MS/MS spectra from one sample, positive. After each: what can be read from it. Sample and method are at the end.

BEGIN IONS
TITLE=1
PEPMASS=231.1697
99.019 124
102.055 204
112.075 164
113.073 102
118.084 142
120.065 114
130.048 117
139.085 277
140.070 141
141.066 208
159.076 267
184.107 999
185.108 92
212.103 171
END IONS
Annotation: Reads as inorganic or metal-containing ion. A better scan would help confirm this. Elutes at 159 s.

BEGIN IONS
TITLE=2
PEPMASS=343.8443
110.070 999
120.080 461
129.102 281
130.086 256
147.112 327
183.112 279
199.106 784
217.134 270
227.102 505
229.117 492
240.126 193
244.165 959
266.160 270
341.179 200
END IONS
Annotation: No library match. Formula: undetermined. Small ions: 130.086 C6H12NO2+, 129.102 C6H13N2O+, 120.080 C8H10N+, 110.070 C5H8N3+. Commonly read as 120.080 (phenylalanine immonium), 110.070 (histidine immonium), though other structures fit. Elutes at 160 s.

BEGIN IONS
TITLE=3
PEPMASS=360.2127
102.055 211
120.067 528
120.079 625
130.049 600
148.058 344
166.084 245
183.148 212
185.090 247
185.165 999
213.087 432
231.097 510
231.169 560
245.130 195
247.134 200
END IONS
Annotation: Composition C16H30N3O6+; not identified further. A better scan would help confirm this. Elutes at 160 s.
Annotated peaks: 102.055 = C4H8NO2+; 120.067 = C7H8N2+•; 120.079 = C8H10N+; 130.049 = C5H8NO3+; 183.148 = C10H19N2O+; 213.087 = C9H13N2O4+; 231.097 = C9H15N2O5+; 231.169 = C11H23N2O3+

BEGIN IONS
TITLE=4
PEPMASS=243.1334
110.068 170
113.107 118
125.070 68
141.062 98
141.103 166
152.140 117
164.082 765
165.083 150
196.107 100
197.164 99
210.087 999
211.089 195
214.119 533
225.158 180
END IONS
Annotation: Best ion formula, uncertain: C11H19N2O4+. A better scan would help confirm this. Elutes at 161 s.
Annotated peaks: 113.107 = C6H13N2+; 125.070 = C6H9N2O+; 164.082 = C10H12O2+•; 210.087 = C11H14O4+•

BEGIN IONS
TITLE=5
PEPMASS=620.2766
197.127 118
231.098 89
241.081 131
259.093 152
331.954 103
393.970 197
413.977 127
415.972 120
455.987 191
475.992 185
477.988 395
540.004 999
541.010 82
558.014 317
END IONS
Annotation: Composition C25H42N5O13+; not identified further. A better scan would help confirm this. Some main peaks are unassigned, so the spectrum may be mixed. Elutes at 163 s.

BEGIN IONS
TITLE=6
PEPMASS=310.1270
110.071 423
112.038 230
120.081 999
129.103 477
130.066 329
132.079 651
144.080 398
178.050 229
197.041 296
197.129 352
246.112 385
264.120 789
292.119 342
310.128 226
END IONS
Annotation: Composition C15H20NO6+; not identified further. A better scan would help confirm this. Elutes at 165 s.

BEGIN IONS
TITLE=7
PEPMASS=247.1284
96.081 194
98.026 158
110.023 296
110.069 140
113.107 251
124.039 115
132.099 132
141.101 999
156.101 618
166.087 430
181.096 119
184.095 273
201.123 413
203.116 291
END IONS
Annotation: Best ion formula, uncertain: C10H19N2O5+. Elutes at 168 s.
Ranked candidates for C10H18N2O5 [M+H]+: Asp-Ile, CCC(C)C(NC(=O)C(N)CC(=O)O)C(=O)O 0.10; aspartylleucine, CC(C)CC(NC(=O)C(N)CC(=O)O)C(=O)O 0.03; other 0.87
Annotated peaks: 96.081 = C6H10N+; 110.023 = C5H4NO2+; 113.107 = C6H13N2+; 124.039 = C6H6NO2+; 141.101 = C7H13N2O+; 156.101 = C8H14NO2+; 181.096 = C9H13N2O2+; 184.095 = C9H14NO3+; 201.123 = C9H17N2O3+

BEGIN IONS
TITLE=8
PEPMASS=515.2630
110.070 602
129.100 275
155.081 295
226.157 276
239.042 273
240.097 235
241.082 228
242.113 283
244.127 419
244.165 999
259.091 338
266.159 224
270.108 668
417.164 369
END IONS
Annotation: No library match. Formula: undetermined. Elutes at 168 s.

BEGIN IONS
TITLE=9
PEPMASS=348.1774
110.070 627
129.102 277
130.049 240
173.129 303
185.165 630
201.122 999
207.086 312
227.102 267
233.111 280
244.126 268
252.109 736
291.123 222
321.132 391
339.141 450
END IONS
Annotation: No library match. Formula: undetermined. Small ions: 130.049 C5H8NO3+, 129.102 C6H13N2O+. Elutes at 169 s.

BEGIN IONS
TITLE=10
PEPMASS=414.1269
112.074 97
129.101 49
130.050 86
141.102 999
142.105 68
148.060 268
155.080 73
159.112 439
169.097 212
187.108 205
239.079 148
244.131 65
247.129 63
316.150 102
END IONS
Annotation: Likely formula C13H24N3O10P ([M+H]+, ion C13H25N3O10P+). Elutes at 169 s.
Ranked candidates for C13H24N3O10P [M+H]+: CC(C)C(NC(=O)C(N)COP(=O)(O)O)C(=O)NC(CCC(=O)O)C(=O)O (in silico) 0.19; other 0.81
Annotated peaks: 112.074 = C6H10NO+; 129.101 = C6H13N2O+; 130.050 = C5H8NO3+; 141.102 = C7H13N2O+; 148.060 = C5H10NO4+; 155.080 = C7H11N2O2+; 159.112 = C7H15N2O2+; 169.097 = C8H13N2O2+; 187.108 = C8H15N2O3+; 239.079 = C7H16N2O5P+; 247.129 = C10H19N2O5+; 316.150 = C13H22N3O6+

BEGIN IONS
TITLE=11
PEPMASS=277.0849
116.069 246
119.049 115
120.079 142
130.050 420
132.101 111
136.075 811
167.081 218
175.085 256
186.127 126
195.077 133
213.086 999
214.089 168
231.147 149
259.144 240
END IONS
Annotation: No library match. Candidate ion formulas, none certain: C10H17N2O5S+ (47% of fragment height). Small ions: 130.050 C5H8NO3+. Elutes at 170 s.

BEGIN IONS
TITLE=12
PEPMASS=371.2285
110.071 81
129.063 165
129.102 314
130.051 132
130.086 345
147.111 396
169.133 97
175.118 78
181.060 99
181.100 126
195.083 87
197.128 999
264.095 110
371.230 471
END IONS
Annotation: Best ion formula, uncertain: C17H31N4O5+. Elutes at 170 s.
Annotated peaks: 110.071 = C5H8N3+; 129.102 = C6H13N2O+; 130.086 = C6H12NO2+; 147.111 = C6H15N2O2+; 169.133 = C9H17N2O+; 175.118 = C6H15N4O2+; 181.060 = C8H9N2O3+; 181.100 = C14H13+; 197.128 = C10H17N2O2+; 371.230 = precursor

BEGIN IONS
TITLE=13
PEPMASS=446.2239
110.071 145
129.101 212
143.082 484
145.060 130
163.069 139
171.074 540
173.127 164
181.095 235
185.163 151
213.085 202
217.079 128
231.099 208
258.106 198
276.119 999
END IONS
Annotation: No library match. Formula: undetermined. Small ions: 145.060 C5H9N2O3+, 110.071 C5H8N3+. Elutes at 172 s.

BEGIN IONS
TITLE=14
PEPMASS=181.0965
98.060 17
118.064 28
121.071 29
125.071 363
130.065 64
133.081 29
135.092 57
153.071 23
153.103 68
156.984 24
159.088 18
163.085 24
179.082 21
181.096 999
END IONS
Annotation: Best ion formula, uncertain: C9H13N2O2+. Elutes at 173 s.
Annotated peaks: 98.060 = C5H8NO+; 118.064 = C8H8N+; 125.071 = C6H9N2O+; 135.092 = C8H11N2+; 163.085 = C9H11N2O+; 181.096 = precursor

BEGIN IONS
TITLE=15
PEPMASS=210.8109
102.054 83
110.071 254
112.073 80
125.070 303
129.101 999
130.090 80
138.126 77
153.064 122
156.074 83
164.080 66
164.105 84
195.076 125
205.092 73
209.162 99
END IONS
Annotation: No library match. Formula: undetermined. Elutes at 175 s.

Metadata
Mass spectrometer: maXis
Preparation in this study: Supernatant freeze-dried, extracted with methanol-water (4:1); UPLC C18 Kinetex 1.7 um 50x2.1 mm, maXis Q-TOF, ESI positive.
Sample metadata: run type: medium control; time: day 11; medium: BHI broth, anaerobic; extract: methanol-water (4:1)
Project: C.acnes and S.aureus BHI coculture
